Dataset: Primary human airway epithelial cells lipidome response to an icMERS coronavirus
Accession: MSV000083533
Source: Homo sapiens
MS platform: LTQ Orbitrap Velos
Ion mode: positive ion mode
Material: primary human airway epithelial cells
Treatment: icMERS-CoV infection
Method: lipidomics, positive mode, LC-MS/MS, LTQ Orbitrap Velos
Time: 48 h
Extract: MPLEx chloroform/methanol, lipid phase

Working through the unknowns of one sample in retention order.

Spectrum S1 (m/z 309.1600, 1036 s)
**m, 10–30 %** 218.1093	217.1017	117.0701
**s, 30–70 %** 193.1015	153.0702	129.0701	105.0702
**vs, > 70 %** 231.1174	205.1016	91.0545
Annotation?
By mass alone: 129.0701 C10H9+, 117.0701 C9H9+, 105.0702 C8H9+, 91.0545 C7H7+.

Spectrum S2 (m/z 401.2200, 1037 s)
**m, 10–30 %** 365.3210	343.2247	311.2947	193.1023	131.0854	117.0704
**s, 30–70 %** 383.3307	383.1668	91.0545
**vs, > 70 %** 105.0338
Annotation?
By mass alone: 131.0854 C10H11+, 117.0704 C9H9+, 91.0545 C7H7+.

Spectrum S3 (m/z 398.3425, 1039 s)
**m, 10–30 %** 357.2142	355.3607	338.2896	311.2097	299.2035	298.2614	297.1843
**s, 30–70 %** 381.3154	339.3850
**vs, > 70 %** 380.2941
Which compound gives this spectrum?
Ion formula probably C27H44NO+.

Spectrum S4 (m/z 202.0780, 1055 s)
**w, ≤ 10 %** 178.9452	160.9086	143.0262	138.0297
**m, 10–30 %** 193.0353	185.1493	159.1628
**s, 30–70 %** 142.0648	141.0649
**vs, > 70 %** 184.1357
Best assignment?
No annotation.

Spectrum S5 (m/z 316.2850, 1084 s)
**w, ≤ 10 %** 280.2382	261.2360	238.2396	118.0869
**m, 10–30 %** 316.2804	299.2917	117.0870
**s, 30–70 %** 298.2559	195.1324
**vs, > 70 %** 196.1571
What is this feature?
Ion formula probably C18H38NO3+. Much of the strong signal is not assigned to this ion.

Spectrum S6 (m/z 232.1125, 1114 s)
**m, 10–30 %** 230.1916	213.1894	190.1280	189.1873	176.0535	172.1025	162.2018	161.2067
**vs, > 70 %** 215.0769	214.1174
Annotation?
Not annotated.

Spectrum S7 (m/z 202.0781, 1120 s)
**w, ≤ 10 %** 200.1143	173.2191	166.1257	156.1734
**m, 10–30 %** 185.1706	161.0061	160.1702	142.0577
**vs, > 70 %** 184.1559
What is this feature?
Mass differences fit C2H4O2 to 142.0577.

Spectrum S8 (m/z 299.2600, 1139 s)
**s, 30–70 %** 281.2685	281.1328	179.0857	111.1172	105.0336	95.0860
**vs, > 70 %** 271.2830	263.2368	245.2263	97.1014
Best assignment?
By mass alone: 111.1172 C8H15+, 97.1014 C7H13+, 95.0860 C7H11+.

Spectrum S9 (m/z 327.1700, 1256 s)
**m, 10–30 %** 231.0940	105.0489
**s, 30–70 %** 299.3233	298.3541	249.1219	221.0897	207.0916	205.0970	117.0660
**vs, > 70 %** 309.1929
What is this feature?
Ion formula probably C19H23N2O3+. This scan alone may not settle the call.

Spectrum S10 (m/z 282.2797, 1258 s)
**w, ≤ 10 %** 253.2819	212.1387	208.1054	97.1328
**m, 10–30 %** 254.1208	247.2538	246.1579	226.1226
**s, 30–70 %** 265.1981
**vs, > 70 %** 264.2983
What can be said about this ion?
Ion formula probably C18H36NO+.

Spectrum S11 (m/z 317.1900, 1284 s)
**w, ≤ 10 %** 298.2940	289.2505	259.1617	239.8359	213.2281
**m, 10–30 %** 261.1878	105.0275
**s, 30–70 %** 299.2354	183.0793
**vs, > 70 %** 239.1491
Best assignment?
Ion formula probably C23H25O+. This scan alone may not settle the call. Much of the strong signal is not assigned to this ion.

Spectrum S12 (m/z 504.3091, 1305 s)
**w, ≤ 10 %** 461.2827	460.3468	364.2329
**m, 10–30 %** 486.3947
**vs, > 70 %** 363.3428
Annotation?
Ion formula probably C25H47NO7P+. This scan alone may not settle the call. Much of the strong signal is not assigned to this ion.

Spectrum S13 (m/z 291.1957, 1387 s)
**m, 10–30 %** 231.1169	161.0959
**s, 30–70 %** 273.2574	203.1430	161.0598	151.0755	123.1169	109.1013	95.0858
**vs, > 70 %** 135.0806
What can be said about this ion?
C18H27O3+; most likely C18H26O3 as [M+H]+. No structure assigned. (p = 0.84).
Fragment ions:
  203.1430 C14H19O+ (loss of C4H8O2)
  161.0959 C11H13O+
  161.0598 C10H9O2+
  151.0755 C9H11O2+
  135.0806 C9H11O+
  123.1169 C9H15+
  109.1013 C8H13+
  95.0858 C7H11+

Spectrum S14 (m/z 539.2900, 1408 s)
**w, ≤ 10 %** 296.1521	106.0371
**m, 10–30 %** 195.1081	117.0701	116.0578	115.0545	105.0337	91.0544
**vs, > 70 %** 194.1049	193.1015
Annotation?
By mass alone: 117.0701 C9H9+, 115.0545 C9H7+, 91.0544 C7H7+.

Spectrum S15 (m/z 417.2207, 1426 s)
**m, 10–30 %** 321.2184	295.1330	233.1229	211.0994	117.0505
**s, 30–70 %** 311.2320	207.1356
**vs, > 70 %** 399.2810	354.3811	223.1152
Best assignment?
Ion formula probably C23H33N2O3S+.
